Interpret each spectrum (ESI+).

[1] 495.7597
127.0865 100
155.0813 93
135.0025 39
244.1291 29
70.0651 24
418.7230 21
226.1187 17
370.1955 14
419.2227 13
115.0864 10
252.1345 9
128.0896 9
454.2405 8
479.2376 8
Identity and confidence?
Small ions: 127.0865 C6H11N2O+, 115.0864 C5H11N2O+, 70.0651 C4H8N+. Commonly read as 70.0651 (proline immonium), though other structures fit. RT = 1.2 min

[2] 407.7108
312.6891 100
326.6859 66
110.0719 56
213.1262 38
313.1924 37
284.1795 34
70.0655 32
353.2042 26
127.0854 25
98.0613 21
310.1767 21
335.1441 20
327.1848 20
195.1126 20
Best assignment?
Small ions: 70.0655 C4H8N+. Commonly read as 70.0655 (proline immonium), though other structures fit. RT = 1.2 min

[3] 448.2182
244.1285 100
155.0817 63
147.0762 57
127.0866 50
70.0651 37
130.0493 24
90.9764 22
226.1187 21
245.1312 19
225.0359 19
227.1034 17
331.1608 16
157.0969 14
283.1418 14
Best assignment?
Small ions: 130.0493 C5H8NO3+, 127.0866 C6H11N2O+, 70.0651 C4H8N+. Commonly read as 70.0651 (proline immonium), though other structures fit. Tentative formulas, best first: C21H30N5O6+ 0.10. RT = 1.3 min

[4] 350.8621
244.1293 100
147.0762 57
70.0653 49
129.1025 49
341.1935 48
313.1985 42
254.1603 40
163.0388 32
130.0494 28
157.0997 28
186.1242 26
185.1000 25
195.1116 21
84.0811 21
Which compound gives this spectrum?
Small ions: 130.0494 C5H8NO3+, 129.1025 C6H13N2O+, 84.0811 C5H10N+, 70.0653 C4H8N+. Commonly read as 84.0811 (lysine or pipecolate immonium), 70.0653 (proline immonium), though other structures fit. RT = 1.3 min

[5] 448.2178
244.1297 100
127.0864 54 C6H11N2O+
155.0816 44 C7H11N2O2+
147.0765 41 C5H11N2O3+
70.0654 23 C4H8N+
130.0499 23 C5H8NO3+
226.1196 20
157.0967 17 C7H13N2O2+
227.1036 16 C13H13N3O+•
331.1636 14 C18H23N2O4+
185.0931 13 C11H11N3+•
245.1327 13
115.0864 11 C5H11N2O+
283.1410 11
Best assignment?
Best ion formula, uncertain: C21H30N5O6+. This ion alone may not settle the call. Confidence 0.80. RT = 1.3 min

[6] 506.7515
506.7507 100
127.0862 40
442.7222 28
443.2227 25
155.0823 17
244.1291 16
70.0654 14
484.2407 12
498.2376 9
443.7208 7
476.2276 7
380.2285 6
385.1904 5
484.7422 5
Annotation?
Small ions: 70.0654 C4H8N+. Commonly read as 70.0654 (proline immonium), though other structures fit. RT = 1.3 min

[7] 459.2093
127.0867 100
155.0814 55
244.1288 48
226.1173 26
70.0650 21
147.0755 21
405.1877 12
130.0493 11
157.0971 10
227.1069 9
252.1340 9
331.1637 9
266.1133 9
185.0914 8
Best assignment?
Small ions: 147.0755 C5H11N2O3+, 130.0493 C5H8NO3+, 127.0867 C6H11N2O+, 70.0650 C4H8N+. Commonly read as 70.0650 (proline immonium), though other structures fit. RT = 1.3 min

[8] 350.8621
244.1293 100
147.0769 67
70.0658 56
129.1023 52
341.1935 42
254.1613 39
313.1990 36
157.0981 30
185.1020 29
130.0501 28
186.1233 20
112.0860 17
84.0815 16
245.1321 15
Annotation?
Small ions: 130.0501 C5H8NO3+, 129.1023 C6H13N2O+, 112.0860 C5H10N3+, 84.0815 C5H10N+, 70.0658 C4H8N+. Commonly read as 84.0815 (lysine or pipecolate immonium), 70.0658 (proline immonium), though other structures fit. RT = 1.3 min

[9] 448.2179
244.1295 100
155.0816 60 C7H11N2O2+
127.0869 57 C6H11N2O+
147.0767 48 C5H11N2O3+
226.1198 33
130.0506 31
70.0651 30 C4H8N+
331.1616 19 C13H23N4O6+
157.0972 19 C7H13N2O2+
227.1036 15 C13H13N3O+•
283.1419 15
245.1315 14
185.0925 13 C8H13N2O3+
380.1941 12
Annotation?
Best ion formula, uncertain: C21H30N5O6+. This ion alone may not settle the call. Confidence 0.76. RT = 1.3 min

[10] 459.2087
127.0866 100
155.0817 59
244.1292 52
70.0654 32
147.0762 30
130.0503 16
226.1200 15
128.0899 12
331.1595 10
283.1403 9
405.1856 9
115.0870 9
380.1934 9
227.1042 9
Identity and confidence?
Small ions: 130.0503 C5H8NO3+, 127.0866 C6H11N2O+, 115.0870 C5H11N2O+, 70.0654 C4H8N+. Commonly read as 70.0654 (proline immonium), though other structures fit. RT = 1.3 min

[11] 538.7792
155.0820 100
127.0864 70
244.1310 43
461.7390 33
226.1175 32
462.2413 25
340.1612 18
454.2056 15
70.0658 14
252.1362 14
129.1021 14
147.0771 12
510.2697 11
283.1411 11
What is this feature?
Small ions: 129.1021 C6H13N2O+, 70.0658 C4H8N+. RT = 1.4 min

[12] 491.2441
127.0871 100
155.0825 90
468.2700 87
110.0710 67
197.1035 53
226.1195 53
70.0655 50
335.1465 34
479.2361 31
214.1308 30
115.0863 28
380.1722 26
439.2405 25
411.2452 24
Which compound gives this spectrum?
Small ions: 127.0871 C6H11N2O+, 115.0863 C5H11N2O+, 70.0655 C4H8N+. Commonly read as 70.0655 (proline immonium), though other structures fit. RT = 1.5 min

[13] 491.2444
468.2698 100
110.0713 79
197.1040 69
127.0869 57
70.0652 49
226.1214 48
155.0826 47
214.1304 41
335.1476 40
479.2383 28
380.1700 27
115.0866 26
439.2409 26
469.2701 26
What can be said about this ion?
Small ions: 127.0869 C6H11N2O+, 115.0866 C5H11N2O+, 70.0652 C4H8N+. Commonly read as 70.0652 (proline immonium), though other structures fit. RT = 1.5 min

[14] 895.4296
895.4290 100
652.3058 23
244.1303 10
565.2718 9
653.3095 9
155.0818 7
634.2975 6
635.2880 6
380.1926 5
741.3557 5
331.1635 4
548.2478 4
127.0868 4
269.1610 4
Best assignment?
Small ions: 127.0868 C6H11N2O+. RT = 1.5 min

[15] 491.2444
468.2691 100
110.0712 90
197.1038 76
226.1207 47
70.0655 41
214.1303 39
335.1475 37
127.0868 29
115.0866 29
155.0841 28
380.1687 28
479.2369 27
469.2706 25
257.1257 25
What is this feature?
Small ions: 127.0868 C6H11N2O+, 115.0866 C5H11N2O+, 70.0655 C4H8N+. Commonly read as 70.0655 (proline immonium), though other structures fit. RT = 1.5 min

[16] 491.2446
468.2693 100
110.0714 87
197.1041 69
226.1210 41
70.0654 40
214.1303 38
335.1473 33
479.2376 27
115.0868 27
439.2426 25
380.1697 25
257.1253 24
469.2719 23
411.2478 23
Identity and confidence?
Small ions: 115.0868 C5H11N2O+, 70.0654 C4H8N+. Commonly read as 70.0654 (proline immonium), though other structures fit. RT = 1.6 min

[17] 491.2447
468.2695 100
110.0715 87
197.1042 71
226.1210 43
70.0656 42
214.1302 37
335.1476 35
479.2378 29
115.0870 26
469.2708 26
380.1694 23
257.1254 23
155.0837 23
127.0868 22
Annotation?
Small ions: 127.0868 C6H11N2O+, 115.0870 C5H11N2O+, 70.0656 C4H8N+. Commonly read as 70.0656 (proline immonium), though other structures fit. RT = 1.6 min

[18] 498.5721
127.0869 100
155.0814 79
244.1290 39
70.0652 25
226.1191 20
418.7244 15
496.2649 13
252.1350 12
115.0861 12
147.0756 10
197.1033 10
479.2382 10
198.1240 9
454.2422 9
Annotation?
Small ions: 147.0756 C5H11N2O3+, 127.0869 C6H11N2O+, 115.0861 C5H11N2O+, 70.0652 C4H8N+. Commonly read as 70.0652 (proline immonium), though other structures fit. RT = 1.6 min

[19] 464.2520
155.0820 100 C7H11N2O2+
127.0875 66
213.1231 57 C10H17N2O3+
288.1153 28
252.1338 27 C12H18N3O3+
310.1775 24
403.1633 16
311.1809 15
156.0863 11
458.6799 9
70.0663 8
349.1856 8 C17H25N4O4+
195.1154 8 C15H15+
116.0720 8
Identity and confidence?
Likely NCC(=O)N1CCCC1C(=O)N1CCCC1C(=O)N1CCCC1C(=O)N1CCCC1C(=O)O or a close isomer (C22H33N5O6, [M+H]+). Class: Polypeptides. Confidence 0.77. RT = 1.6 min.
Ranked candidates for C22H33N5O6 [M+H]+: NCC(=O)N1CCCC1C(=O)N1CCCC1C(=O)N1CCCC1C(=O)N1CCCC1C(=O)O 0.77; none of these 0.23

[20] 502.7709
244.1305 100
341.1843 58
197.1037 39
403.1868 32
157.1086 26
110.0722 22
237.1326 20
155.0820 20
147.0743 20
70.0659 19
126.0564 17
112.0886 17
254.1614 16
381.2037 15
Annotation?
Small ions: 70.0659 C4H8N+. Commonly read as 70.0659 (proline immonium), though other structures fit. RT = 1.6 min

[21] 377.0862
163.0392 100 C9H7O3+
215.0538 37 C9H11O6+
377.0856 30 C16H18NaO9+ (precursor)
185.0221 18
164.0424 17
145.0291 14
135.0462 12
197.0418 12 C7H10NaO5+
359.0724 11 C16H16NaO8+ loss of H2O
117.0354 5
197.1035 5
179.0322 4 C9H7O4+
216.0565 4
Best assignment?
[M+Na]+ of C16H18O9; a weak lead is Chlorogenic Acid, O=C(C=Cc1ccc(O)c(O)c1)OC1CC(O)(C(=O)O)CC(O)C1O or something close to it. Confidence 0.59. RT = 1.7 min

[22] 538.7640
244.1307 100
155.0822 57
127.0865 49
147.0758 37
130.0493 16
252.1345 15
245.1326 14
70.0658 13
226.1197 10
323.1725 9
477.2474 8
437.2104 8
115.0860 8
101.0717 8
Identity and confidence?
Small ions: 147.0758 C5H11N2O3+, 130.0493 C5H8NO3+, 127.0865 C6H11N2O+, 115.0860 C5H11N2O+, 70.0658 C4H8N+. RT = 1.7 min

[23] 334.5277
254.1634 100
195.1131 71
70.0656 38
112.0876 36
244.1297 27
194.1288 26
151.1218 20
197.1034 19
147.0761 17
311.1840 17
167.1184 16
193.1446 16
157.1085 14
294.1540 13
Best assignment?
Small ions: 70.0656 C4H8N+. Commonly read as 70.0656 (proline immonium), though other structures fit. RT = 1.7 min

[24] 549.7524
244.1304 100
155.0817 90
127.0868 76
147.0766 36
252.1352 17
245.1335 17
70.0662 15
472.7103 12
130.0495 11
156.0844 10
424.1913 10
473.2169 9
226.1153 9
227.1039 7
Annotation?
Small ions: 130.0495 C5H8NO3+, 127.0868 C6H11N2O+. RT = 1.8 min

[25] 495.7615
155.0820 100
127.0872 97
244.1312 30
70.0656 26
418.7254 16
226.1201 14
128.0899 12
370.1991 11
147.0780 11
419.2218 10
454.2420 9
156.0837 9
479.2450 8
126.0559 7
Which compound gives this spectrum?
Small ions: 127.0872 C6H11N2O+, 70.0656 C4H8N+. Commonly read as 70.0656 (proline immonium), though other structures fit. RT = 1.8 min

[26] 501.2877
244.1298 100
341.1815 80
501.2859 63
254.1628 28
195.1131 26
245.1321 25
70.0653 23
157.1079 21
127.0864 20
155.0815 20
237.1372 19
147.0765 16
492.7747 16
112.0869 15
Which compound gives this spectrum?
Small ions: 70.0653 C4H8N+. Commonly read as 70.0653 (proline immonium), though other structures fit. RT = 1.8 min

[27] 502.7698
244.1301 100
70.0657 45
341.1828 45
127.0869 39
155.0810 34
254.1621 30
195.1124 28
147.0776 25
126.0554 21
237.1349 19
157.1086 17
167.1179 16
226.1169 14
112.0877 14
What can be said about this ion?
Small ions: 167.1179 C9H15N2O+, 127.0869 C6H11N2O+, 126.0554 C6H8NO2+, 70.0657 C4H8N+. Commonly read as 70.0657 (proline immonium), though other structures fit. RT = 1.8 min

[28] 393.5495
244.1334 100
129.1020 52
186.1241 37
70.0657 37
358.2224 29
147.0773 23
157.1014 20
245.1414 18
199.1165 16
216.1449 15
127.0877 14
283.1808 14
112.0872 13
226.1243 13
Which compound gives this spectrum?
Small ions: 157.1014 C12H13+, 70.0657 C4H8N+. Commonly read as 70.0657 (proline immonium), though other structures fit. RT = 1.8 min

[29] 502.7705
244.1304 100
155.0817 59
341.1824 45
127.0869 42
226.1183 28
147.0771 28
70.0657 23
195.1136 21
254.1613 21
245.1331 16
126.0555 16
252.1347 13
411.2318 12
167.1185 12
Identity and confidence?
Small ions: 127.0869 C6H11N2O+, 126.0555 C6H8NO2+, 70.0657 C4H8N+. Commonly read as 70.0657 (proline immonium), though other structures fit. RT = 1.9 min

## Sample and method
Source: Homo sapiens
Acquired on: maXis
Study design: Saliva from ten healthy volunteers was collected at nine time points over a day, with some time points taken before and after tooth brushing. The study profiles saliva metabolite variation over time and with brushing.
Run details: extract: methanol; material: saliva; time: time point 3
Study: SEED - Saliva Metabolomics
Repository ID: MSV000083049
